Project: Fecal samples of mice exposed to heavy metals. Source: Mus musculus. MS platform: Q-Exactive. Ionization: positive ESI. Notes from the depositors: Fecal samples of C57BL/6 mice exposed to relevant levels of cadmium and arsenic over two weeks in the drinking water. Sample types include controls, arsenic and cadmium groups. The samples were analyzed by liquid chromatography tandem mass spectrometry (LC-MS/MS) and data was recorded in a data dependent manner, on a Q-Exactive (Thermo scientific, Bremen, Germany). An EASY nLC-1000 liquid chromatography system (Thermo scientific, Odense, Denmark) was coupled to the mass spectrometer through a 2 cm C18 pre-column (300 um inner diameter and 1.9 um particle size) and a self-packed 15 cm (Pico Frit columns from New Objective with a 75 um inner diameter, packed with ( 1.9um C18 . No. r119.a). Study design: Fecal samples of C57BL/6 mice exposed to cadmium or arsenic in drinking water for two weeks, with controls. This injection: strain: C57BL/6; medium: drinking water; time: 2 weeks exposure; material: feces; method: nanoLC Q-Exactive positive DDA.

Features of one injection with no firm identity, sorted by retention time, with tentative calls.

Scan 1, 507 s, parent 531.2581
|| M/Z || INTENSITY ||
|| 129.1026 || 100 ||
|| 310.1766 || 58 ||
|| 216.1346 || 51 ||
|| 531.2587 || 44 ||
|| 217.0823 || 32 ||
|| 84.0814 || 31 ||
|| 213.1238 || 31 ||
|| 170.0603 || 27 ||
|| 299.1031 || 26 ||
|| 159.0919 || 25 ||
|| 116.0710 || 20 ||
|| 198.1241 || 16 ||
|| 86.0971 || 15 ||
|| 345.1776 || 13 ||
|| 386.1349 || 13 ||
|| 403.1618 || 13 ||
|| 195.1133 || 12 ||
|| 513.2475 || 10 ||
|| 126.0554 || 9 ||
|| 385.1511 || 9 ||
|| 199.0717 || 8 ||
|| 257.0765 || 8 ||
Tentative composition C25H35N6O7+. (p = 0.51).
Chance of each structure for C25H34N6O7 [M+H]+: NCCCCC1NC(=O)C(CO)NC(=O)C(CCC(=O)O)NC(=O)C(Cc2c[nH]c3ccccc23)NC1=O (in silico) 0.13; something else 0.87

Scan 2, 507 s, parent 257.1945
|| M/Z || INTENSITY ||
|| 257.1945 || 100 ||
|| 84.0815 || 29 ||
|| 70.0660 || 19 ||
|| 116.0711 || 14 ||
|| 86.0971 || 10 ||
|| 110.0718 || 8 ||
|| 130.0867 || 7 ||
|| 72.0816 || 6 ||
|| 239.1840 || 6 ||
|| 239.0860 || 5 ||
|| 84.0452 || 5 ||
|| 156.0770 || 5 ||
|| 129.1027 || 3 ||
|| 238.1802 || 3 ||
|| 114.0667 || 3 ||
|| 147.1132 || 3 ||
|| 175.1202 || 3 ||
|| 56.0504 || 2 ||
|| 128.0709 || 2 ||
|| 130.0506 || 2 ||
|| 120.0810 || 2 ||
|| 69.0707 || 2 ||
Tentative composition C14H26NO3+. The selected precursor is its M+1 isotope peak. (p = 0.66)

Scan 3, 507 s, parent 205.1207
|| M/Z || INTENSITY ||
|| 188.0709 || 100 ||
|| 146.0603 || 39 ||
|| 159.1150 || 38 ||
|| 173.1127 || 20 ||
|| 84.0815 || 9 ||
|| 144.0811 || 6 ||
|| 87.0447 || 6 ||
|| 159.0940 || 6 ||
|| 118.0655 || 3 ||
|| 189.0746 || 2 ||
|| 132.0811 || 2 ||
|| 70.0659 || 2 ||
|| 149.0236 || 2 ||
Composition C9H13N6+; not identified further. May be an in-source fragment. Some main peaks are unassigned, so the spectrum may be mixed.

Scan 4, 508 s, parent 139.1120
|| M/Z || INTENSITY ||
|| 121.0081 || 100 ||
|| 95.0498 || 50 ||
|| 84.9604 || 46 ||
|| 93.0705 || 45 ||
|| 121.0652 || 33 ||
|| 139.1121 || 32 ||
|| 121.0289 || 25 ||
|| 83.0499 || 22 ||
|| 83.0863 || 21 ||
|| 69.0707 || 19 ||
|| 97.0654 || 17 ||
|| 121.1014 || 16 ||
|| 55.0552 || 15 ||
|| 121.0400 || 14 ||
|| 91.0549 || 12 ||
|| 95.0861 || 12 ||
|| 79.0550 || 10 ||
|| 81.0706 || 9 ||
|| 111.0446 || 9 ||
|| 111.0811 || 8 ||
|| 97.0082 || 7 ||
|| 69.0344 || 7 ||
Composition C9H15O+; not identified further. (p = 1.00)

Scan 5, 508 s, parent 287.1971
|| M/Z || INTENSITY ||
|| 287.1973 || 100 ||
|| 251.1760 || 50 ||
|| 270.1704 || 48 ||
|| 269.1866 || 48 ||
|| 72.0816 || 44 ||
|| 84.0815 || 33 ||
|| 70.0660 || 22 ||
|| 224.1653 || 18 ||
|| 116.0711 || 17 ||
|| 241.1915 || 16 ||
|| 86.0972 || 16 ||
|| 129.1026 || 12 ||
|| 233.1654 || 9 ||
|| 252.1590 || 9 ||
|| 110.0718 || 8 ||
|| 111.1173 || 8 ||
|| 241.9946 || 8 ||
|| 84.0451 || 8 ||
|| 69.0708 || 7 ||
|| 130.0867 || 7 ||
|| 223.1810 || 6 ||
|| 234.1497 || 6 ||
Peaks explained: 270.1704 C14H24NO4+, 269.1866 C14H25N2O3+, 251.1760 C14H23N2O2+. A weak lead: FA 10:2;O3 amide of putrescine, C14H26N2O4, [M+H]+. (p = 0.74)

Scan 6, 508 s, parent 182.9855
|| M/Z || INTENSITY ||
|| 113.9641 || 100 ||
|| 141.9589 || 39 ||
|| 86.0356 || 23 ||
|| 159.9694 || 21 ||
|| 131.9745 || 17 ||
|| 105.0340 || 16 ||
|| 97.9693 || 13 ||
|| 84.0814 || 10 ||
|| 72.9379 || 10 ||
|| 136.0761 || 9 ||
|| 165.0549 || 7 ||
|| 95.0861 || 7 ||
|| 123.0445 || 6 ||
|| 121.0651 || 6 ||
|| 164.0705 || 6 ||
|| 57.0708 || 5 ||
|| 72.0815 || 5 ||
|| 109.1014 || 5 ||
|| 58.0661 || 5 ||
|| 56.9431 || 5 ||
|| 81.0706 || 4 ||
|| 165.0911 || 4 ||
Reads as iron adduct ion (FeC5H7N2O2+). This scan alone may not settle the call. (p = 0.89)

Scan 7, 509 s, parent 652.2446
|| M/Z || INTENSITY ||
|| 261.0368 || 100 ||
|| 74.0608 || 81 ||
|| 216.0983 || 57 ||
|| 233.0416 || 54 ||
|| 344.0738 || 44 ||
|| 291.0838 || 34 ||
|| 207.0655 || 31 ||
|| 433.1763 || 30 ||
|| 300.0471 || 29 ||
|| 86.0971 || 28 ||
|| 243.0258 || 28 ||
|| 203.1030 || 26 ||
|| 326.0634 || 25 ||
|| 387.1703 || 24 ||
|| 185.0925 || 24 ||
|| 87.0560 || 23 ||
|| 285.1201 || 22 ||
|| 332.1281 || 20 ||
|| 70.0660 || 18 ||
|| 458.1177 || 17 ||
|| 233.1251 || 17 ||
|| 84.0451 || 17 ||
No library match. Formula: undetermined. Fragments with one fitting formula: 87.0560 C3H7N2O+, 86.0971 C5H12N+, 74.0608 C3H8NO+. Often a marker: 86.0971 (leucine or isoleucine immonium); isomers are possible.

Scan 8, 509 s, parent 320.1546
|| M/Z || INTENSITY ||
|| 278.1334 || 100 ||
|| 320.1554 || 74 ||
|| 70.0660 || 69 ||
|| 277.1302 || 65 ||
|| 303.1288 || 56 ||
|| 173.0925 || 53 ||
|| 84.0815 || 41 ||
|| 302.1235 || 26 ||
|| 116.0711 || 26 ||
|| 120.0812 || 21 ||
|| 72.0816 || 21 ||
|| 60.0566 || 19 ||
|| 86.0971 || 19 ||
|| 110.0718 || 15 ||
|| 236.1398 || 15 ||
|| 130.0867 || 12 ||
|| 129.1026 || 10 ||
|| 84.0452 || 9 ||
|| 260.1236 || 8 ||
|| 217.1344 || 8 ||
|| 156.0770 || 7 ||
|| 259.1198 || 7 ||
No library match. Formula: undetermined. Precursor loses NH3 to 303.1288. Fragments with one fitting formula: 116.0711 C5H10NO2+, 84.0815 C5H10N+, 70.0660 C4H8N+. Often a marker: 84.0815 (lysine or pipecolate immonium), 70.0660 (proline immonium); isomers are possible.
